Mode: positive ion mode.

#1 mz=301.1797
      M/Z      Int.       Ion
  79.0548      39.7   C6H7+
  81.0704      51.7   C6H9+
  91.0547      70.3   C7H7+
  93.0703      53.7   C7H9+
  95.0859      48.4  C7H11+
 105.0702      48.4   C8H9+
 107.0858      33.7  C8H11+
 109.1014      20.1  C8H13+
 117.0700     100.0   C9H9+
 119.0857      63.4  C9H11+
 121.1013      42.8  C9H13+
 129.0699      31.3  C10H9+
 131.0855      95.8 C10H11+
 133.1011      54.1 C10H13+
 135.1168      29.4 C10H15+
 143.0854      27.9 C11H11+
 145.1011      72.0 C11H13+
 147.1167      29.9 C11H15+
 157.1011      26.1 C12H13+
 159.1167      66.7 C12H15+
 161.0960      18.4 C11H13O+
 161.1324      38.0 C12H17+
 169.1011      22.9 C13H13+
 171.1167      28.7 C13H15+
 173.0961      24.3 C12H13O+
 173.1324      61.6 C13H17+
 181.1012      20.1 C14H13+
 185.1323      20.5 C14H17+
 187.1479      29.2 C14H19+
 195.1169      19.4 C15H15+
 199.1480      19.9 C15H19+
 237.1635      32.8 C18H21+ (loss of CH2O2 + H2O)
 241.1952      21.5
 255.1743      23.8 C18H23O+ (loss of CH2O2)
 265.1947      30.9
 283.2053      41.2
Interpretation: Ion formula C19H25O3+; adduct and structure open. A better scan would help confirm this. Estimated probability 0.98. tR 10.1 min.

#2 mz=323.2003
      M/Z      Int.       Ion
  79.0549      27.6   C6H7+
  81.0705      28.9   C6H9+
  91.0548      32.9   C7H7+
  93.0704      32.7   C7H9+
  95.0860      58.7  C7H11+
 105.0702      32.6   C8H9+
 107.0860      23.6  C8H11+
 109.0652      14.5  C7H9O+
 109.1015      21.8  C8H13+
 117.0701      25.2   C9H9+
 119.0858      28.3  C9H11+
 121.1014      25.5  C9H13+
 123.0806      22.2 C8H11O+
 129.0700      24.1  C10H9+
 131.0857      23.6 C10H11+
 133.1013      21.0 C10H13+
 135.0805      12.5 C9H11O+
 137.0961      15.5 C9H13O+
 143.0856      21.9 C11H11+
 145.1013      26.1 C11H13+
 147.1169      18.0 C11H15+
 149.0962      38.6 C10H13O+
 151.1117      12.4 C10H15O+
 157.1012      28.0 C12H13+
 159.1015      12.8
 161.0962      15.2 C11H13O+
 163.1118      15.7 C11H15O+
 167.0853      14.1 C13H11+
 169.1011      12.6 C13H13+
 171.1169      18.5 C13H15+
 173.0961      13.1 C12H13O+
 175.1118      16.5 C12H15O+
 209.1327      13.8 C16H17+
 213.1274      19.5 C15H17O+
 291.1953     100.0
 323.2006      46.1 precursor
Interpretation: Ion formula C22H27O2+; adduct and structure open. Estimated probability 0.99. tR 10.1 min.

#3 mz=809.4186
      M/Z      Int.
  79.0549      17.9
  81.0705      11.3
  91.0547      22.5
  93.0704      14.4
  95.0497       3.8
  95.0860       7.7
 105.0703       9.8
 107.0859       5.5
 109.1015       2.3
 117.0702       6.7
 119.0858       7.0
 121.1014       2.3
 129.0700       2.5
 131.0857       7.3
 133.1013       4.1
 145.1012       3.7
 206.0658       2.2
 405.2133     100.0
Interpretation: Possibly a dimer of the ion at 405.2133. Fragments with one fitting formula: 131.0857 C10H11+, 119.0858 C9H11+, 117.0702 C9H9+, 107.0859 C8H11+, 105.0703 C8H9+, 95.0860 C7H11+, 93.0704 C7H9+, 91.0547 C7H7+. tR 10.2 min.

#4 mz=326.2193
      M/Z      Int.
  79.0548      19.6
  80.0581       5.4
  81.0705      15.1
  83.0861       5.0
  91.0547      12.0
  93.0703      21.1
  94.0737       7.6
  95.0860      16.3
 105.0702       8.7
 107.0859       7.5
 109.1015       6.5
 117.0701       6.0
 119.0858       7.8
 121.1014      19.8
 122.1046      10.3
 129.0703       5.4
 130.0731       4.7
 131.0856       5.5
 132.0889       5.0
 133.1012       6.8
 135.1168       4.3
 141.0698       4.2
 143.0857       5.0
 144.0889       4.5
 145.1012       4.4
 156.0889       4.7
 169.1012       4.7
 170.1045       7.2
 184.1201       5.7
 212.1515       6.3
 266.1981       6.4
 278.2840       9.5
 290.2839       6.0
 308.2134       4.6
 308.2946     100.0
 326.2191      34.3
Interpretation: Ion formula probably C22H29O2+. What was isolated is the M+1 isotope of that ion. tR 10.2 min.

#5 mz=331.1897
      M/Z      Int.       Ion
  79.0549       4.9   C6H7+
  81.0705       6.8   C6H9+
  91.0547       6.1   C7H7+
  93.0704       6.1   C7H9+
  95.0860       4.9  C7H11+
 101.0601       4.8 C5H9O2+
 105.0702       5.7   C8H9+
 107.0858       5.5  C8H11+
 109.0650       5.6  C7H9O+
 117.0701       5.5   C9H9+
 119.0856       5.0  C9H11+
 121.0650       3.7
 121.1013       8.7  C9H13+
 129.0698       4.2  C10H9+
 131.0856       8.8 C10H11+
 133.1012       4.3 C10H13+
 135.0804       4.2 C9H11O+
 143.0854       5.0 C11H11+
 145.1012       6.3 C11H13+
 149.0597      41.9 C9H9O2+
 149.0960       7.4 C10H13O+
 151.0754       4.5 C9H11O2+
 157.1012       3.7
 159.1169       4.9 C12H15+
 171.1167       4.5 C13H15+
 173.0962       4.4 C12H13O+
 177.0910       9.1 C11H13O2+
 187.1117       3.7
 187.1480       6.5 C14H19+
 189.1274       4.6 C13H17O+
 191.1066      14.5 C12H15O2+
 191.1428       4.1 C13H19O+
 213.1272       3.7
 229.1584       4.7 C16H21O+
 271.1691     100.0 C18H23O2+ (loss of C2H4O2)
 331.1895      10.7 precursor
Interpretation: C20H27O4+; most likely C20H26O4 as [M+H]+. No structure assigned. Estimated probability 0.77. tR 10.3 min.

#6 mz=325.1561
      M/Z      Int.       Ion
  79.0548      73.4   C6H7+
  81.0704      43.8   C6H9+
  91.0546      67.5   C7H7+
  93.0703     100.0   C7H9+
  95.0859      49.7  C7H11+
 105.0701      55.9   C8H9+
 107.0857      45.3  C8H11+
 117.0700      52.8   C9H9+
 119.0856      53.6  C9H11+
 121.1012      79.8  C9H13+
 129.0699      54.1  C10H9+
 131.0855      55.7 C10H11+
 133.1011      38.1 C10H13+
 141.0697      40.7  C11H9+
 143.0854      55.3 C11H11+
 145.1010      43.7 C11H13+
 147.1167      27.9 C11H15+
 149.1324      32.7 C11H17+
 155.0853      46.9 C12H11+
 157.1010      43.7 C12H13+
 159.1166      34.3 C12H15+
 167.0853      28.0 C13H11+
 169.1010      69.4 C13H13+
 171.1166      36.0 C13H15+
 181.1009      26.0 C14H13+
 183.1167      49.5 C14H15+
 185.1322      23.1 C14H17+
 195.1166      22.8 C15H15+
 197.1323      34.4 C15H17+
 209.1323      27.8 C16H17+
 211.1478      58.2 C16H19+
 225.1633      21.3 C17H21+ (loss of C2H5KO2)
 265.1947      33.1
 271.1689      20.9 C18H23O2+ (loss of CH3K)
 289.1959      21.5
 307.2047      35.8
Interpretation: Ion formula probably C19H26KO2+. This ion alone may not settle the call. Estimated probability 0.83. tR 10.3 min.

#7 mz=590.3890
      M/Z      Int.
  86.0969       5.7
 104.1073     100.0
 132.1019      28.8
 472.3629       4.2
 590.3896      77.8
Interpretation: Candidate ion formulas, none certain: C30H56NO10+ (score 0.82, explains 100%). Fragments with one fitting formula: 132.1019 C6H14NO2+, 104.1073 C5H14NO+, 86.0969 C5H12N+. tR 10.3 min.

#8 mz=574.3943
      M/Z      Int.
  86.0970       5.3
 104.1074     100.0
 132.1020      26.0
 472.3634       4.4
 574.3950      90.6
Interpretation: Candidate ion formulas, none certain: C30H56NO9+ (score 0.84, explains 100%). Under C30H56NO9+: peaks explained: 472.3634 C26H50NO6+, 132.1020 C6H14NO2+, 104.1074 C5H14NO+, 86.0970 C5H12N+. tR 10.4 min.

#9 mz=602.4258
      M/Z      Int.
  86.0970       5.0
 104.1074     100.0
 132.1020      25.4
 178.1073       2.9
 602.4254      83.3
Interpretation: Candidate ion formulas, none certain: C32H60NO9+ (score 0.75, explains 90%). Fragments with one fitting formula: 132.1020 C6H14NO2+, 104.1074 C5H14NO+. tR 10.4 min.

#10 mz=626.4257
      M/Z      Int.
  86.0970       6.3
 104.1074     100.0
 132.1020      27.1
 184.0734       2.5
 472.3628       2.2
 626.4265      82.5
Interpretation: Candidate ion formulas, none certain: C34H60NO9+ (score 0.81, explains 96%). Under C34H60NO9+: assigned ions: 132.1020 C6H14NO2+, 104.1074 C5H14NO+, 86.0970 C5H12N+. tR 10.6 min.

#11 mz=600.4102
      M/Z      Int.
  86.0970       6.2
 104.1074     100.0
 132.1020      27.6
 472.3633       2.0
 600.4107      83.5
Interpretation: Candidate ion formulas, none certain: C32H58NO9+ (score 0.81, explains 100%). Fragments with one fitting formula: 132.1020 C6H14NO2+, 104.1074 C5H14NO+, 86.0970 C5H12N+. tR 10.6 min.

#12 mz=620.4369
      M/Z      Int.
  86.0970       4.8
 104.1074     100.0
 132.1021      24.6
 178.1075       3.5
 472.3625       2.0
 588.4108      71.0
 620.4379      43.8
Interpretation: Candidate ion formulas, none certain: C32H62NO10+ (score 0.63, explains 90%). Mass differences fit CH4O to 588.4108. Fragments with one fitting formula: 132.1021 C6H14NO2+, 104.1074 C5H14NO+. tR 10.7 min.

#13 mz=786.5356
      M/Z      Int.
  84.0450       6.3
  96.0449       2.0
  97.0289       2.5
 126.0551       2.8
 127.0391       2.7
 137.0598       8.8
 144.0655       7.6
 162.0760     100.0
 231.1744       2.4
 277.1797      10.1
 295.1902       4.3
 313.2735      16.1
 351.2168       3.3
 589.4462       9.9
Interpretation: Fragments with one fitting formula: 162.0760 C6H12NO4+, 144.0655 C6H10NO3+, 137.0598 C8H9O2+. tR 10.7 min.

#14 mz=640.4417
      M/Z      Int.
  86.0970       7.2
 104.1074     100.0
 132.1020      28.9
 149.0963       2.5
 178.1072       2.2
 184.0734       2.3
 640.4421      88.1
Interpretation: Candidate ion formulas, none certain: C35H62NO9+ (score 0.84, explains 93%). Fragments with one fitting formula: 132.1020 C6H14NO2+, 104.1074 C5H14NO+, 86.0970 C5H12N+. tR 10.8 min.

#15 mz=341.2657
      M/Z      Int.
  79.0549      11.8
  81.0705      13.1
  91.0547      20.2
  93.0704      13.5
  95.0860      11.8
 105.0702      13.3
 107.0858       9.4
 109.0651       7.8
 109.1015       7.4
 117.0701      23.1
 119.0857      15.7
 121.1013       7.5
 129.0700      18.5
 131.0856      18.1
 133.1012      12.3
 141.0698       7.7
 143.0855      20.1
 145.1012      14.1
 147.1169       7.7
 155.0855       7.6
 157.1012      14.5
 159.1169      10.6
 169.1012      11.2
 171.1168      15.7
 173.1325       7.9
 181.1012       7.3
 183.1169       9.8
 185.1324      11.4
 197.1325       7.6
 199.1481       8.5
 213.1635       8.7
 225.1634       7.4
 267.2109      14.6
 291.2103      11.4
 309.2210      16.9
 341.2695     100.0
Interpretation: Fragments with one fitting formula: 141.0698 C11H9+, 133.1012 C10H13+, 131.0856 C10H11+, 129.0700 C10H9+, 121.1013 C9H13+, 119.0857 C9H11+, 117.0701 C9H9+, 109.1015 C8H13+, 109.0651 C7H9O+, 107.0858 C8H11+, 105.0702 C8H9+, 95.0860 C7H11+, 93.0704 C7H9+, 91.0547 C7H7+. tR 10.8 min.

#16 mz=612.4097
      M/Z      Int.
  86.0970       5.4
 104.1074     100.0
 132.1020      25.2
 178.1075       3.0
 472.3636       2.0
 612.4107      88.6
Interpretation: Candidate ion formulas, none certain: C33H58NO9+ (score 0.77, explains 84%). Fragments with one fitting formula: 132.1020 C6H14NO2+, 104.1074 C5H14NO+. tR 10.9 min.

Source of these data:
Organism listed for the study: Lingulodinium
Acquired on: Q Exactive
Material: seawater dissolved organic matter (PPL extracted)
Setting: coastal pier, red tide bloom
Method: positive mode
Data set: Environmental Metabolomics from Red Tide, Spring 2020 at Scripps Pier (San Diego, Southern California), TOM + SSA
